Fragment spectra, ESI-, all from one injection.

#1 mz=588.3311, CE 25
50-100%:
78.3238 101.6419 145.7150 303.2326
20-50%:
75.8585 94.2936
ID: Ion formula probably C29H51NO9P-. This scan alone may not settle the call. Much of the strong signal is not assigned to this ion. Eluted at 1.4 min.

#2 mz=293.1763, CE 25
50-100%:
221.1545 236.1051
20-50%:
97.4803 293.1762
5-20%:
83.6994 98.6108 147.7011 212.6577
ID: Ion C17H25O4-, likely [M-H]- of C17H26O4; structure open. Eluted at 2.1 min.

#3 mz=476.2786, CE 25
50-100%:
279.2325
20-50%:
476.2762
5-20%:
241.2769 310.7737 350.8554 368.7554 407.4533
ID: Likely the lipid LPE 18:2 (C23H44NO7P, [M-H]-). Eluted at 1.5 min.

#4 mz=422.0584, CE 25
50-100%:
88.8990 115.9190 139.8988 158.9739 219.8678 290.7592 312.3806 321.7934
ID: Likely inorganic or metal-containing ion. Eluted at 0.9 min.

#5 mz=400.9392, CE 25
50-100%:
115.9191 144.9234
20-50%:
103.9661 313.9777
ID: Likely inorganic or metal-containing ion. Eluted at 1.2 min.

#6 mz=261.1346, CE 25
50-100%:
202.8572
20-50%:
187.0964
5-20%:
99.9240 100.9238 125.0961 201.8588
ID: Ion formula probably C12H21O6-. Another ion of the same compound would help confirm this. Much of the strong signal is not assigned to this ion. Eluted at 1.3 min.

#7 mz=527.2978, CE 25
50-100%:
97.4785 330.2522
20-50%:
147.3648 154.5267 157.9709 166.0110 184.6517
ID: Composition C27H45NO7P-; not identified further. The selected precursor is its M+1 isotope peak. Eluted at 1.5 min.

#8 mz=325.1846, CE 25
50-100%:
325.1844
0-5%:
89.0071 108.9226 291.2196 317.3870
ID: Ion formula probably C18H29O3S-. Eluted at 1.2 min.

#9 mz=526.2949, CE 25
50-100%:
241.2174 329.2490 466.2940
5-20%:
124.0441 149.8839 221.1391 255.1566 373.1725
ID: A weak lead: LPE 22:5, C27H46NO7P, [M-H]-. This scan alone may not settle the call. The spectrum may be mixed. Eluted at 1.6 min.

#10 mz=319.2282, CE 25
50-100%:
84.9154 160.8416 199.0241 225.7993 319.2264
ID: Ion formula probably C20H31O3-. Much of the strong signal is not assigned to this ion. Eluted at 1.4 min.

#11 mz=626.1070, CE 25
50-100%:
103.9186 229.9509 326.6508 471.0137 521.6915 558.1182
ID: Likely inorganic or metal-containing ion. Eluted at 1.0 min.

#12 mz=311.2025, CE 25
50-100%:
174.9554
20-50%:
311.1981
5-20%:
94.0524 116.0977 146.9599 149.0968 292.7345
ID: Ion formula probably C21H27O2-. Much of the strong signal is not assigned to this ion. The spectrum may be mixed. Eluted at 2.4 min.

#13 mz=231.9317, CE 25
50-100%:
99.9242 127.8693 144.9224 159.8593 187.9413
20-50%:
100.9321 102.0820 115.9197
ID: Likely inorganic or metal-containing ion. Eluted at 1.3 min.

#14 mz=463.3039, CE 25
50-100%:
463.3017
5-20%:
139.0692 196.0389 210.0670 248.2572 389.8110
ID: Ion formula probably C23H45NO6P-. The selected precursor is its M+1 isotope peak. Eluted at 2.2 min.

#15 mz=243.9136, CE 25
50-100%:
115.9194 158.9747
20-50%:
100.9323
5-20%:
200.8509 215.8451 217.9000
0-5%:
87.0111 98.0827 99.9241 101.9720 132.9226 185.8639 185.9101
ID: Likely inorganic or metal-containing ion. The spectrum may be mixed. Eluted at 1.4 min.

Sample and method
Sample origin: Homo sapiens
MS platform: Thermo Q Exactive Orbitrap
Preparation in this study: Cell pellets extracted with methanol-chloroform, organic phase dried and reconstituted in 50% isopropanol/acetonitrile; reversed-phase C18 UPLC (CSH), Q Exactive Orbitrap, DDA, positive and negative modes.
Run details: strain: RCC4; extract: methanol-chloroform lipid extraction; genotype: STBD1 knockdown (shSTBD1); medium: DMEM with 10% fetal bovine serum; method: negative ion mode; material: renal cancer cells
Dataset: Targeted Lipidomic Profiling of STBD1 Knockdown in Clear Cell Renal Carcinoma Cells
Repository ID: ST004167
